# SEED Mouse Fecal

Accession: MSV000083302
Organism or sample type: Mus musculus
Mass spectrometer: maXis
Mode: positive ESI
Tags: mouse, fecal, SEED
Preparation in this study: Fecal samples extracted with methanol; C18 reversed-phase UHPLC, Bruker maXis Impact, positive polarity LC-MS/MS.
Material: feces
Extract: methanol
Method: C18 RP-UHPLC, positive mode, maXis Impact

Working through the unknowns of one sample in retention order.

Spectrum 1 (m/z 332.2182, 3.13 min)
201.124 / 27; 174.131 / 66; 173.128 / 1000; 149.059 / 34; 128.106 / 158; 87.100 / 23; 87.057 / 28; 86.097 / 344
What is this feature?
Peaks explained: 173.128 C8H17N2O2+, 86.097 C5H12N+. [M+H]+ of C15H29N3O5; a weak lead is Ser-Ile-Leu, CCC(C)C(NC(=O)C(N)CO)C(=O)NC(CC(C)C)C(=O)O or something close to it.
Ranked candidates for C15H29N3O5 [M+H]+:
  Ser-Ile-Ile, CCC(C)C(NC(=O)C(NC(=O)C(N)CO)C(C)CC)C(=O)O (16%)
  Ser-Ile-Leu, CCC(C)C(NC(=O)C(N)CO)C(=O)NC(CC(C)C)C(=O)O (10%)
  Ser-Leu-Leu, CC(C)CC(NC(=O)C(CC(C)C)NC(=O)C(N)CO)C(=O)O (4%)
  Ser-Leu-Ile, CCC(C)C(NC(=O)C(CC(C)C)NC(=O)C(N)CO)C(=O)O (4%)
  none of these (66%)

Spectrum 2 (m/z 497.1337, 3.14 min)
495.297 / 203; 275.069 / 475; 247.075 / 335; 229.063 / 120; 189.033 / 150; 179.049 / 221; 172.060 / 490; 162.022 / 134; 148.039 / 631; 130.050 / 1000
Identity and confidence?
Assigned ions: 172.060 C7H10NO4+, 162.022 C5H8NO3S+, 148.039 C8H6NO2+, 130.050 C5H8NO3+. Ion C20H25N4O9S+, likely [M+H]+ of C20H24N4O9S; structure open.
Ranked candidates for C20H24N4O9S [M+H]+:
  CC(=O)NC(CCC(=O)NC(CSC(=O)c1ccccc1NC=O)C(=O)NCC(=O)O)C(=O)O (in silico) (10%)
  none of these (90%)

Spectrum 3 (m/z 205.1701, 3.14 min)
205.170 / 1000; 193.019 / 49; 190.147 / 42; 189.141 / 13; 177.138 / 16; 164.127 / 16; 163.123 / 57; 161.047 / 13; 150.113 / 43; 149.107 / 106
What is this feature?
Losses from the precursor: C2H4 to 177.138, C3H6 to 163.123, C4H8 to 149.107. Fragments: 177.138 C11H17N2+, 163.123 C10H15N2+, 149.107 C9H13N2+. Ion C13H21N2+, likely [M+H]+ of C13H20N2; structure open.

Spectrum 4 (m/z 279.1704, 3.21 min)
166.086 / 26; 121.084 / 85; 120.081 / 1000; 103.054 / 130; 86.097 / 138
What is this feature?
Peaks explained: 120.081 C8H10N+, 86.097 C5H12N+. [M+H]+ of C15H22N2O3; a weak lead is H-Phe-Leu-OH, CC(C)CC(NC(=O)C(N)Cc1ccccc1)C(=O)O or something close to it. Class: Carboxylic acids and derivatives.

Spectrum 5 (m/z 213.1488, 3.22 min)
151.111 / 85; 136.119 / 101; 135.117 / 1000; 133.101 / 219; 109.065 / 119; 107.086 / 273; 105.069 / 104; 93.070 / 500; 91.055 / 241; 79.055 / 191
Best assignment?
Composition C12H21O3+; not identified further. This scan alone may not settle the call.

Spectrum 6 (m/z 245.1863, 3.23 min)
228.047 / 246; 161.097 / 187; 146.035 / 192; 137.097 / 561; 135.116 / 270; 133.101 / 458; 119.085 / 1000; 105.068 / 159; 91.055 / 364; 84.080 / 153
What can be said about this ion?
Ion C12H25N2O3+, likely [M+H]+ of C12H24N2O3; structure open. This scan alone may not settle the call.

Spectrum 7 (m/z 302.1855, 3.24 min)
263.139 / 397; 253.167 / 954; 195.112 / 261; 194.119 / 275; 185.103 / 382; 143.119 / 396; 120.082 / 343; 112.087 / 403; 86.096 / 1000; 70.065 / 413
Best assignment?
Small ions: 143.119 C7H15N2O+, 86.096 C5H12N+, 70.065 C4H8N+. Possible markers: 86.096 (leucine or isoleucine immonium), 70.065 (proline immonium).

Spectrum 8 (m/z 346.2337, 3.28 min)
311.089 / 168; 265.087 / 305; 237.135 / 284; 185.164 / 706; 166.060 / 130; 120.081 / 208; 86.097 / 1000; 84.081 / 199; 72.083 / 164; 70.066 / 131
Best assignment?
Fragment formulas: 185.164 C10H21N2O+, 86.097 C5H12N+. Tentative composition C16H32N3O5+.
Ranked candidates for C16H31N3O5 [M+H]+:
  Ile-Thr-Ile, CCC(C)C(N)C(=O)NC(C(=O)NC(C(=O)O)C(C)CC)C(C)O (5%)
  Ile-Ile-Thr, CCC(C)C(N)C(=O)NC(C(=O)NC(C(=O)O)C(C)O)C(C)CC (5%)
  Leu-Thr-Ile, CCC(C)C(NC(=O)C(NC(=O)C(N)CC(C)C)C(C)O)C(=O)O (4%)
  none of these (86%)
